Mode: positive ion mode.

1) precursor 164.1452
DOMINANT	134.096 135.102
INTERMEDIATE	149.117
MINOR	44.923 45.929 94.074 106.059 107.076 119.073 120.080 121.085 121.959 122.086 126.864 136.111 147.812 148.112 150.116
Ion formula probably C11H18N+. A better scan would help confirm this. Confidence 0.60. Eluted at 12.4 min.
Assigned peaks: 120.080 = C8H10N+; 134.096 = C9H12N+; 136.111 = C9H14N+; 148.112 = C10H14N+

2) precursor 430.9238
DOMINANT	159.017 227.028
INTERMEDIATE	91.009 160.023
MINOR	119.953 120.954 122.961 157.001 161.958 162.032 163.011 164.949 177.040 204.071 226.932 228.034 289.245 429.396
Reads as inorganic or metal-containing ion. A better scan would help confirm this. Confidence 0.65. Eluted at 12.7 min.

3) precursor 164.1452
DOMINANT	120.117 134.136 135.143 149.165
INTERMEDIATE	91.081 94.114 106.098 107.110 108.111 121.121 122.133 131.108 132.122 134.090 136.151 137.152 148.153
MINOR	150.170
Ion formula probably C11H18N+. A better scan would help confirm this. Much of the strong signal is not assigned to this ion. Eluted at 12.9 min.

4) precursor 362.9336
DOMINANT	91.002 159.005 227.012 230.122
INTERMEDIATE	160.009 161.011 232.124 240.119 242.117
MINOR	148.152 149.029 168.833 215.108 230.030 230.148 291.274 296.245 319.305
Reads as inorganic or metal-containing ion. A better scan would help confirm this. Confidence 0.60. Eluted at 13.1 min.

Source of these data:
Source given for the study: Scleractinia
Mass spectrometer: maXis
Preparation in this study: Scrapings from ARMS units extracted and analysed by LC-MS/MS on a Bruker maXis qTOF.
This injection: method: maXis qTOF LC-MS; setting: coral reef with pH gradient, Papua New Guinea; material: ARMS unit scrapings
Dataset: Papua New Guinea pH gradient ARMS
